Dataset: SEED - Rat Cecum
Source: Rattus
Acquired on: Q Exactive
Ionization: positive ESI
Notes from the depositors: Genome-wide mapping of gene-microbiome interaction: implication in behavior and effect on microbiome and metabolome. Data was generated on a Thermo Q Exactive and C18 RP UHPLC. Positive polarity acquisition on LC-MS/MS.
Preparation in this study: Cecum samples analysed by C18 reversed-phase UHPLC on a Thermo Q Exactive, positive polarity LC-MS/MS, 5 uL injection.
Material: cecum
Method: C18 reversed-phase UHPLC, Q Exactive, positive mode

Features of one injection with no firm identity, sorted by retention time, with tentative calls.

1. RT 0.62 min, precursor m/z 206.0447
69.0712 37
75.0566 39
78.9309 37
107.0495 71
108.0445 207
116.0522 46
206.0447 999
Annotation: Ion formula probably C10H8NO4+. (p = 0.53).
Possible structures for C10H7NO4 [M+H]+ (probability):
  7-hydroxy-1-oxo-1,2-dihydroisoquinoline-5-carboxylic acid, O=C(O)c1cc(O)cc2c(=O)[nH]ccc12 11%
  not listed 89%
Peak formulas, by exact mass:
  m/z 107.0495 C7H7O+ (C3HNO3 lost)
  m/z 108.0445 C6H6NO+ (C4H2O3 lost)
  m/z 206.0447 C10H8NO4+ (precursor)

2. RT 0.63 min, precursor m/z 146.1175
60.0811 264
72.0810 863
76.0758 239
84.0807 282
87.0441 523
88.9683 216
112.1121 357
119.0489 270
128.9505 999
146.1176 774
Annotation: Composition C7H16NO2+; not identified further. (p = 0.97).
Peak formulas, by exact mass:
  m/z 60.0811 C3H10N+ (C4H6O2 lost)
  m/z 72.0810 C4H10N+ (C3H6O2 lost)
  m/z 76.0758 C3H10NO+ (C4H6O lost)
  m/z 84.0807 C5H10N+ (C2H6O2 lost)
  m/z 87.0441 C4H7O2+ (C3H9N lost)
  m/z 146.1176 C7H16NO2+ (precursor)

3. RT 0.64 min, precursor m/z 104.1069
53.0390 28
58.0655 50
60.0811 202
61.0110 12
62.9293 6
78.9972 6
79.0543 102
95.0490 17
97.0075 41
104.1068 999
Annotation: [M]+ of C5H14NO, probably Choline, C[N+](C)(C)CCO. (p = 0.86).
Possible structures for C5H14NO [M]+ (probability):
  Choline, C[N+](C)(C)CCO 86%
  not listed 14%
Peak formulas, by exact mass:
  m/z 53.0390 C4H5+ (CH9NO lost)
  m/z 58.0655 C3H8N+ dimethyliminium
  m/z 60.0811 C3H10N+ protonated trimethylamine
  m/z 104.1068 C5H14NO+ (precursor)
